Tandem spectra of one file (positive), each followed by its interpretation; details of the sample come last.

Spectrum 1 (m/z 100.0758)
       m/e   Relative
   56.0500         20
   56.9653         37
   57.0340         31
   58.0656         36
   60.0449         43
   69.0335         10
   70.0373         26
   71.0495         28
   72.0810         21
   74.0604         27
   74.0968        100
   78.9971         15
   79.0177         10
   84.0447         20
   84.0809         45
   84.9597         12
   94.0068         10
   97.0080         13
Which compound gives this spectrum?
The ion is C5H10NO+. Eluted at 35 s.

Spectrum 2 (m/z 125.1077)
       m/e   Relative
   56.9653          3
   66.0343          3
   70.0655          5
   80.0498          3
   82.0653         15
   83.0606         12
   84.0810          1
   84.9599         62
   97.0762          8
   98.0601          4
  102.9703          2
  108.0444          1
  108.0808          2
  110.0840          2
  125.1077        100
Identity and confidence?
Ion formula probably C7H13N2+. Eluted at 35 s.

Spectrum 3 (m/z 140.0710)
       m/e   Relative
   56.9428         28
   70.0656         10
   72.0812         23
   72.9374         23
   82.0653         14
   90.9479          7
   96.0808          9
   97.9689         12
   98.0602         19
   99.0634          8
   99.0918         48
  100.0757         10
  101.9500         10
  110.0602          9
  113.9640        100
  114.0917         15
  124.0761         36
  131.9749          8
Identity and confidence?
The ion is C7H10NO2+. Another ion of the same compound would help confirm this. Much of the strong signal is not assigned to this ion. Eluted at 36 s.

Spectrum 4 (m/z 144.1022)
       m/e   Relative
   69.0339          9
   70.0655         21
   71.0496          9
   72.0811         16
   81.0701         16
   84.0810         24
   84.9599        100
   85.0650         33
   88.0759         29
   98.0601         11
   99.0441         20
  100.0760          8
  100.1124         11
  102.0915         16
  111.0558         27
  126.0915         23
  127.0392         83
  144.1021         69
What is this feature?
The ion is C7H14NO2+. Eluted at 36 s.
Peaks: 144.1021 C7H14NO2+ precursor; 126.0915 C7H12NO+; 102.0915 C5H12NO+; 100.1124 C6H14N+; 100.0760 C5H10NO+; 99.0441 C5H7O2+; 98.0601 C5H8NO+; 88.0759 C4H10NO+; 85.0650 C5H9O+; 84.0810 C5H10N+; 81.0701 C6H9+; 72.0811 C4H10N+; 71.0496 C4H7O+; 70.0655 C4H8N+; 69.0339 C4H5O+

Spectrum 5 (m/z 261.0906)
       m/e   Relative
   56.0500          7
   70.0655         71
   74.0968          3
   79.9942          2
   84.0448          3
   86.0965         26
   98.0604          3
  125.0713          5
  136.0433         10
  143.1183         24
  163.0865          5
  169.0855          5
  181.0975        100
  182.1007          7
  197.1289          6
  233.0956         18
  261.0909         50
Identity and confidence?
Ion C10H17N2O4S+, likely [M+H]+ of C10H16N2O4S; structure open. Class: Carboxylic acids and derivatives. Eluted at 37 s.
Peaks: 261.0909 C10H17N2O4S+ precursor; 233.0956 C9H17N2O3S+; 197.1289 C10H17N2O2+; 181.0975 C9H13N2O2+; 169.0855 C9H13O3+; 163.0865 C9H11N2O+; 143.1183 C7H15N2O+; 136.0433 C4H10NO2S+; 125.0713 C6H9N2O+; 86.0965 C5H12N+; 70.0655 C4H8N+; 56.0500 C3H6N+
Structure candidates for C10H16N2O4S [M+H]+, most likely first: CS(=O)(=O)CCC1NC(=O)C2CCCN2C1=O (in silico) 20%; something else 80%

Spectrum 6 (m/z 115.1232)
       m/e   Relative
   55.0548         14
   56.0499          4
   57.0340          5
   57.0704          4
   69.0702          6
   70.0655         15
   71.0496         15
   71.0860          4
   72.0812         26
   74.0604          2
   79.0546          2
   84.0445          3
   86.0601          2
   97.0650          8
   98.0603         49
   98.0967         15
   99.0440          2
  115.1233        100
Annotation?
The ion is C6H15N2+. Eluted at 37 s.

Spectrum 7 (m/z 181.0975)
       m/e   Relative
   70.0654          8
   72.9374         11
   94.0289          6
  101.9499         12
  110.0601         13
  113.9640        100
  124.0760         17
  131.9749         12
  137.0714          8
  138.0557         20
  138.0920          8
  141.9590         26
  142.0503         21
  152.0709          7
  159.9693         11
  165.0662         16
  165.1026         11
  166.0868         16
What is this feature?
The ion is C9H13N2O2+. This scan alone may not settle the call. Much of the strong signal is not assigned to this ion. Eluted at 37 s.

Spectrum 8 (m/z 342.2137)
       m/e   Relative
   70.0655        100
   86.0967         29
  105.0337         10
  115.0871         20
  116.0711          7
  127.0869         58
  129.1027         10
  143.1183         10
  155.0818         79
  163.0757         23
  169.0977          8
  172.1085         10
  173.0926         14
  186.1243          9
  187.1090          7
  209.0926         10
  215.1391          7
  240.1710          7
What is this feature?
Ion C15H28N5O4+, likely [M+H]+ of C15H27N5O4; structure open. Eluted at 38 s.
Peaks: 240.1710 C12H22N3O2+; 215.1391 C10H19N2O3+; 209.0926 C10H13N2O3+; 187.1090 C8H15N2O3+; 186.1243 C8H16N3O2+; 173.0926 C7H13N2O3+; 172.1085 C7H14N3O2+; 169.0977 C8H13N2O2+; 163.0757 C10H11O2+; 155.0818 C7H11N2O2+; 143.1183 C7H15N2O+; 129.1027 C6H13N2O+; 127.0869 C6H11N2O+; 116.0711 C5H10NO2+; 115.0871 C5H11N2O+; 105.0337 C7H5O+; 86.0967 C5H12N+; 70.0655 C4H8N+

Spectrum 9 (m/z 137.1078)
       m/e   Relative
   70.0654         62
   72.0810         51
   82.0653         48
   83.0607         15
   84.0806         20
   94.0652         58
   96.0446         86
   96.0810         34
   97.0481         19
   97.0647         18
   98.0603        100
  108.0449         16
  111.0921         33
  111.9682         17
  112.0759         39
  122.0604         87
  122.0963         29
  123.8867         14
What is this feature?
Ion formula probably C8H13N2+. Much of the strong signal is not assigned to this ion. Eluted at 38 s.

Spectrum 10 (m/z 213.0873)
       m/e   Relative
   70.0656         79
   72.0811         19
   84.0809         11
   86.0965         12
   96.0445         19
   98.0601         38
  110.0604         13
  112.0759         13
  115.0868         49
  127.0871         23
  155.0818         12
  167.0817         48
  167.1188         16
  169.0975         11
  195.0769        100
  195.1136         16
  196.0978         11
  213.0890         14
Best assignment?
Tentatively 4-oxo-4-[(2-oxopiperidin-3-yl)amino]but-2-enoic acid, O=C(O)C=CC(=O)NC1CCCNC1=O or a related isomer (C9H12N2O4, [M+H]+). Eluted at 39 s.
Peaks: 213.0890 C9H13N2O4+ precursor; 195.0769 C9H11N2O3+; 169.0975 C8H13N2O2+; 167.0817 C8H11N2O2+; 155.0818 C7H11N2O2+; 127.0871 C6H11N2O+; 115.0868 C5H11N2O+; 112.0759 C6H10NO+; 110.0604 C6H8NO+; 98.0601 C5H8NO+; 96.0445 C5H6NO+; 84.0809 C5H10N+; 72.0811 C4H10N+; 70.0656 C4H8N+
Structure candidates for C9H12N2O4 [M+H]+, most likely first: 4-oxo-4-[(2-oxopiperidin-3-yl)amino]but-2-enoic acid, O=C(O)C=CC(=O)NC1CCCNC1=O 20%; something else 80%

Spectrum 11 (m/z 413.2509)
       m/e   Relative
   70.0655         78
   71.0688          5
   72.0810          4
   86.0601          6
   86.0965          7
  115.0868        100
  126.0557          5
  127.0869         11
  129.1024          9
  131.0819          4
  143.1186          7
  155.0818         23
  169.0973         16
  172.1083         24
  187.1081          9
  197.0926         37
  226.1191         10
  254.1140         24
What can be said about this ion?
Ion formula probably C18H33N6O5+. Another ion of the same compound would help confirm this. Eluted at 39 s.
Peaks: 254.1140 C11H16N3O4+; 226.1191 C10H16N3O3+; 197.0926 C9H13N2O3+; 187.1081 C8H15N2O3+; 172.1083 C7H14N3O2+; 169.0973 C8H13N2O2+; 155.0818 C7H11N2O2+; 143.1186 C7H15N2O+; 131.0819 C5H11N2O2+; 129.1024 C6H13N2O+; 127.0869 C6H11N2O+; 126.0557 C6H8NO2+; 115.0868 C5H11N2O+; 86.0965 C5H12N+; 86.0601 C4H8NO+; 72.0810 C4H10N+; 70.0655 C4H8N+

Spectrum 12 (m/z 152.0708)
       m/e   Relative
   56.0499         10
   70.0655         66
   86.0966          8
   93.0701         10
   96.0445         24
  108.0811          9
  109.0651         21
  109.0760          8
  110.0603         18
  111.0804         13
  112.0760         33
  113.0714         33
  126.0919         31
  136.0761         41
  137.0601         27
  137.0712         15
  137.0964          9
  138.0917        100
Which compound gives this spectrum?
Ion formula probably C8H10NO2+. Eluted at 40 s.

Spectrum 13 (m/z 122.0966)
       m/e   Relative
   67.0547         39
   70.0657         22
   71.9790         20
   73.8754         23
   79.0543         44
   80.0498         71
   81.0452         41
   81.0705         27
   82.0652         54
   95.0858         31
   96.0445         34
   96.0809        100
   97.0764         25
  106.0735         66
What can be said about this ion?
Ion C8H12N+, likely [M+H]+ of C8H11N; structure open. Eluted at 40 s.
Peaks: 96.0809 C6H10N+; 95.0858 C7H11+; 82.0652 C5H8N+; 81.0705 C6H9+; 80.0498 C5H6N+; 79.0543 C6H7+; 70.0657 C4H8N+; 67.0547 C5H7+
Structure candidates for C8H11N [M+H]+, most likely first: Phenethylamine, NCCc1ccccc1 10%; something else 90%

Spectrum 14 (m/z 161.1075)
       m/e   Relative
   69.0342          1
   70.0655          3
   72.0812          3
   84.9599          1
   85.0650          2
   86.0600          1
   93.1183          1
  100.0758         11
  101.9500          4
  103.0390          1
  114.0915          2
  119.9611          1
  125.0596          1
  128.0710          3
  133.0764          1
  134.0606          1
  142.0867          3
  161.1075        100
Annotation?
The ion is C10H13N2+. This scan alone may not settle the call. Eluted at 41 s.

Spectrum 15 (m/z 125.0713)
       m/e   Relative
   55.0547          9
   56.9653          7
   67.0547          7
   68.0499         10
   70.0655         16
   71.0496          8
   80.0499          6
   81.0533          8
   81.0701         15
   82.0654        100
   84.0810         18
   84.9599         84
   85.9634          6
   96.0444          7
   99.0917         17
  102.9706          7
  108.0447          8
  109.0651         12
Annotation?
Ion formula probably C6H9N2O+. Eluted at 41 s.

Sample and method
Source: Homo sapiens
MS platform: Q Exactive
Material: tooth crown (enamel and dentin)
Treatment: hydrogen peroxide bleaching
Method: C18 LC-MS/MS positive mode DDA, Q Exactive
Dataset: phase 3 300 human teeth samples
Tags: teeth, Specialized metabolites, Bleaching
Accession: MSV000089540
